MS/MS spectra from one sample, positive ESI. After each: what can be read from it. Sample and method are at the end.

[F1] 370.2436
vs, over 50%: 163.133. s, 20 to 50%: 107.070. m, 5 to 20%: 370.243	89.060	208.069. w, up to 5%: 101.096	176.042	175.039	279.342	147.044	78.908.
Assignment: Candidate ion formulas, none certain: C16H36NO8+ (76% of fragment height). If right, neutral C16H32O8, [M+NH4]+. If C16H36NO8+: main product ions: 163.133 C8H19O3+, 107.070 C4H11O3+, 89.060 C4H9O2+. Eluted at 2.2 min.

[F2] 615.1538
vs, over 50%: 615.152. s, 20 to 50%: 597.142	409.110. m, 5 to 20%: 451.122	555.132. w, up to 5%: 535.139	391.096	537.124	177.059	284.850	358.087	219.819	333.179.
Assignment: Candidate ion formulas, none certain: C25H26F3N4O11+ (90% of fragment height); C27H30ClF2N2O10+ (90% of fragment height); C30H29ClFN2O9+ (90% of fragment height). Neutral losses: H2O to 597.142, C2H4O2 to 555.132. Eluted at 2.2 min.

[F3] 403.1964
vs, over 50%: 121.065 [C8H9O+]. s, 20 to 50%: 205.122 [C13H17O2+]	93.070 [C7H9+]. m, 5 to 20%: 223.133 [C13H19O3+]	159.117 [C12H15+]	127.075 [C7H11O2+]	155.107 [C9H15O2+]. w, up to 5%: 187.112 [C13H15O+]	149.096 [C10H13O+]	83.049 [C5H7O+]	175.112	91.054	177.127	139.075	163.112	145.101	179.107	137.096	95.085.
Assignment: Likely formula C19H30O9 ([M+H]+, ion C19H31O9+). Eluted at 1.5 min.

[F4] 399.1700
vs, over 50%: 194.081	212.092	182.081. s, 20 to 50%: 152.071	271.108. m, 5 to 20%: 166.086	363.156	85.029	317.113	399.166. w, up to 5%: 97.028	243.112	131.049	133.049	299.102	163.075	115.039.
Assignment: Candidate ion formulas, none certain: C17H27N4O5S+ (84% of fragment height). Small ions: 152.071 C8H10NO2+, 85.029 C4H5O2+. Eluted at 1.7 min.

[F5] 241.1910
vs, over 50%: 154.123 [C9H16NO+ loss of C4H9NO]	196.133 [C11H18NO2+ loss of C2H7N]. s, 20 to 50%: 137.096 [C9H13O+]. m, 5 to 20%: 109.065 [C7H9O+]	178.123 [C11H16NO+ loss of C2H9NO]. w, up to 5%: 109.101 [C8H13+]	205.123	136.112	223.133.
Assignment: Likely formula C13H24N2O2 ([M+H]+, ion C13H25N2O2+). Eluted at 2.4 min.

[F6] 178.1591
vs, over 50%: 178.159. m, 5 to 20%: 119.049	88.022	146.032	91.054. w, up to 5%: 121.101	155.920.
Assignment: Tentative composition C12H20N+. Eluted at 2.5 min.

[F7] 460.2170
vs, over 50%: 165.091 [C10H13O2+]. s, 20 to 50%: 123.080 [C8H11O+]. m, 5 to 20%: 263.128 [C15H19O4+].
Assignment: Tentative composition C21H34NO10+. Eluted at 2.0 min.

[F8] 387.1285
vs, over 50%: 207.065 [C11H11O4+]	175.039 [C10H7O3+]. m, 5 to 20%: 147.044 [C9H7O2+]	119.049 [C8H7O+]. w, up to 5%: 225.149	351.108.
Assignment: [M+H]+ of C17H22O10; probably Sinapoylhexoside, COc1cc(C=CC(=O)OC2OC(CO)C(O)C(O)C2O)cc(OC)c1O or a near isomer. Eluted at 2.2 min.
Candidates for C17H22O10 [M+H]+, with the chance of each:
COc1cc(C=CC(=O)OCC2OC(O)C(O)C(O)C2O)cc(OC)c1O: 0.11
Sinapoylhexoside, COc1cc(C=CC(=O)OC2OC(CO)C(O)C(O)C2O)cc(OC)c1O: 0.10
other: 0.79

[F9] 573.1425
vs, over 50%: 573.142 [C22H30NaO16+ precursor]. m, 5 to 20%: 353.085 [C14H18NaO9+]	541.117 [C21H26NaO15+ loss of CH4O]	190.023 [C8H7NaO4+•]	395.095 [C16H20NaO10+]	513.120 [C20H26NaO14+ loss of C2H4O2]. w, up to 5%: 335.078	425.107	568.982	93.112	395.041.
Assignment: Likely formula C22H30O16 ([M+Na]+, ion C22H30NaO16+). Eluted at 1.9 min.

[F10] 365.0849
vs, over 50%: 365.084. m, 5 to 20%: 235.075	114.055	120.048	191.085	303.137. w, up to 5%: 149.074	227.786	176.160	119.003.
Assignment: Tentative composition C15H18NaO9+. This scan alone may not settle the call. Eluted at 1.7 min.

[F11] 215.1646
vs, over 50%: 161.133 [C12H17+ loss of 3 H2O]	95.086 [C7H11+]. s, 20 to 50%: 81.070 [C6H9+]	179.143 [C12H19O+ loss of 2 H2O]	119.086 [C9H11+ loss of C3H12O3]	133.101 [C10H13+ loss of C2H10O3]	97.065 [C6H9O+]. m, 5 to 20%: 135.117 [C10H15+ loss of C2H8O3]	105.070 [C8H9+]	137.133 [C10H17+ loss of C2H6O3]	85.065 [C5H9O+]	197.153 [C12H21O2+ loss of H2O]	83.086 [C6H11+]	93.070 [C7H9+]	121.101 [C9H13+ loss of C3H10O3]	91.054 [C7H7+]	99.081 [C6H11O+]	79.054 [C6H7+]	97.101 [C7H13+]	123.081	107.085 [C8H11+]	109.101 [C8H13+]	115.076 [C6H11O2+]. w, up to 5%: 83.049	137.096	111.080	109.065.
Assignment: Likely formula C12H22O3 ([M+H]+, ion C12H23O3+). Eluted at 2.8 min.

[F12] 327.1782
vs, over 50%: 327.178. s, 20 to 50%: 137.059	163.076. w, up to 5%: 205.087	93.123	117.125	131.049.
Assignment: Candidate ion formulas, none certain: C15H28NaO6+ (81% of fragment height). Eluted at 2.7 min.

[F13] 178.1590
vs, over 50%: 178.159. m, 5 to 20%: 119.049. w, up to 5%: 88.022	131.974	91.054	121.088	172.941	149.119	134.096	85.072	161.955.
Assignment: Tentative composition C12H20N+. This spectrum alone may not be enough to confirm it. Eluted at 1.2 min.

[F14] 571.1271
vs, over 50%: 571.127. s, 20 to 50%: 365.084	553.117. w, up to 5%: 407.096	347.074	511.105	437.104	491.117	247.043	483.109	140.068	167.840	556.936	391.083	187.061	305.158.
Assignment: Candidate ion formulas, none certain: C28H27O11S+ (87% of fragment height). Neutral losses: H2O to 553.117, C2H4O2 to 511.105. Eluted at 1.9 min.

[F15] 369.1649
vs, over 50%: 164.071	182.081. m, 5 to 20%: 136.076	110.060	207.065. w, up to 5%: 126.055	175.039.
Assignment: Candidate ion formulas, none certain: C17H25N2O7+ (100% of fragment height). Small ions: 136.076 C8H10NO+, 110.060 C6H8NO+. Eluted at 1.8 min.

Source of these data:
Source: Cucumis melo
Acquired on: q-exactive
Study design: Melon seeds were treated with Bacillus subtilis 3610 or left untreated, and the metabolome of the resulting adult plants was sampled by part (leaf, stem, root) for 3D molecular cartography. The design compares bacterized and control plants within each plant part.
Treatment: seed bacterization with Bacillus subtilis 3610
Time: 45 days plant
Material: leaf
Study: Bacterized plants 2 - control and 3610
Keywords: Bacillus, melon
Accession: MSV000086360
